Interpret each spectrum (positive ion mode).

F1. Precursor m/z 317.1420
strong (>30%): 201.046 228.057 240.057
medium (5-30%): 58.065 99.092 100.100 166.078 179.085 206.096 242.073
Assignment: C18H22ClN2O+; most likely C18H21ClN2O as [M+H]+. No structure assigned.
Assigned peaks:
- 242.073 = C15H13ClN+
- 240.057 = C15H11ClN+
- 228.057 = C14H11ClN+
- 206.096 = C15H12N+
- 201.046 = C13H10Cl+
- 179.085 = C14H11+
- 166.078 = C13H10+•
- 99.092 = C5H11N2+
- 58.065 = C3H8N+

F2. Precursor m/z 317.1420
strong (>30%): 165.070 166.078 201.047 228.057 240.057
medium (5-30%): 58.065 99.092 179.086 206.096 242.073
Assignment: Reads as calcium adduct ion (CaC14H28NO2Cl+).

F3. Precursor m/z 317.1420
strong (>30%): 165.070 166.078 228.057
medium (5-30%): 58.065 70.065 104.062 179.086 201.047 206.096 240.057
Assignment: Reads as calcium adduct ion (CaC14H28NO2Cl+).

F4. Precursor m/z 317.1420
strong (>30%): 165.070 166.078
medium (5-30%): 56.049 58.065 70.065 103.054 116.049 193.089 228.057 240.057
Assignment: Reads as calcium adduct ion (CaC14H28NO2Cl+).

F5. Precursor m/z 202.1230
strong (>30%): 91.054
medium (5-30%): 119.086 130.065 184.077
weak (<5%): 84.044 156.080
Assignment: C13H16NO+; most likely C13H15NO as [M+H]+. No structure assigned.
Assigned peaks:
- 156.080 = C11H10N+
- 130.065 = C9H8N+
- 119.086 = C9H11+
- 91.054 = C7H7+

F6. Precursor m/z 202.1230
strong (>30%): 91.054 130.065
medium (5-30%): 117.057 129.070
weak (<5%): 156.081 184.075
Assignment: C13H16NO+; most likely C13H15NO as [M+H]+. No structure assigned.
Assigned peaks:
- 130.065 = C9H8N+
- 129.070 = C10H9+
- 91.054 = C7H7+

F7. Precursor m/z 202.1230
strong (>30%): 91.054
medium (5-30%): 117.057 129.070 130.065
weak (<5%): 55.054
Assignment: C13H16NO+; most likely C13H15NO as [M+H]+. No structure assigned.
Assigned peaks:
- 130.065 = C9H8N+
- 129.070 = C10H9+
- 117.057 = C8H7N+•
- 91.054 = C7H7+

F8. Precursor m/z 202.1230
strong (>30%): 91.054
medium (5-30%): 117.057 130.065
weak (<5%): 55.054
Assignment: C13H16NO+; most likely C13H15NO as [M+H]+. No structure assigned.
Assigned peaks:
- 130.065 = C9H8N+
- 117.057 = C8H7N+•
- 91.054 = C7H7+

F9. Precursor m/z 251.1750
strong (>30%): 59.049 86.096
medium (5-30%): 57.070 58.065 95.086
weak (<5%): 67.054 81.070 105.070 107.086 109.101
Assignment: C14H23N2O2+; most likely C14H22N2O2 as [M+H]+. No structure assigned.
Assigned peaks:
- 109.101 = C8H13+
- 107.086 = C8H11+
- 105.070 = C8H9+
- 95.086 = C7H11+
- 86.096 = C5H12N+
- 81.070 = C6H9+
- 59.049 = C3H7O+
- 58.065 = C3H8N+
- 57.070 = C4H9+

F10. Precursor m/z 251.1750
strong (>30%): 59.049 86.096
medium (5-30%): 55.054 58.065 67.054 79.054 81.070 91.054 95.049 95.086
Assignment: C14H23N2O2+; most likely C14H22N2O2 as [M+H]+. No structure assigned.
Assigned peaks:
- 95.086 = C7H11+
- 95.049 = C6H7O+
- 91.054 = C7H7+
- 86.096 = C5H12N+
- 81.070 = C6H9+
- 79.054 = C6H7+
- 67.054 = C5H7+
- 59.049 = C3H7O+
- 58.065 = C3H8N+
- 55.054 = C4H7+

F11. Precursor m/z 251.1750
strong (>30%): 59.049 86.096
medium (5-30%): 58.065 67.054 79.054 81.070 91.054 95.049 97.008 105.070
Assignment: C14H23N2O2+; most likely C14H22N2O2 as [M+H]+. No structure assigned.
Assigned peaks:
- 105.070 = C8H9+
- 95.049 = C6H7O+
- 91.054 = C7H7+
- 86.096 = C5H12N+
- 81.070 = C6H9+
- 79.054 = C6H7+
- 67.054 = C5H7+
- 59.049 = C3H7O+
- 58.065 = C3H8N+

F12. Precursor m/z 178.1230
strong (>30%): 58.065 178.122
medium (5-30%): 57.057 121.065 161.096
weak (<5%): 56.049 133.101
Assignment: Mass differences fit NH3 to 161.096. Fragments with one fitting formula: 121.065 C8H9O+, 58.065 C3H8N+. Formula: undetermined. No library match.

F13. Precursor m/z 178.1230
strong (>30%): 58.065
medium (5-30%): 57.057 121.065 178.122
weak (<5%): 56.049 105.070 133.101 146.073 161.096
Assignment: Fragments with one fitting formula: 121.065 C8H9O+, 58.065 C3H8N+. Formula: undetermined. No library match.

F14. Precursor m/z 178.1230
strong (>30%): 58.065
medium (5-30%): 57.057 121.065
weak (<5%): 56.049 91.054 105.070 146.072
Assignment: Fragments with one fitting formula: 121.065 C8H9O+, 58.065 C3H8N+. Formula: undetermined. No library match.

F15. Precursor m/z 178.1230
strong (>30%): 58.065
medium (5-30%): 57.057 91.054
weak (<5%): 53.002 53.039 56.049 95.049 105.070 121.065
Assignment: Fragments with one fitting formula: 91.054 C7H7+, 58.065 C3H8N+. Formula: undetermined. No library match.
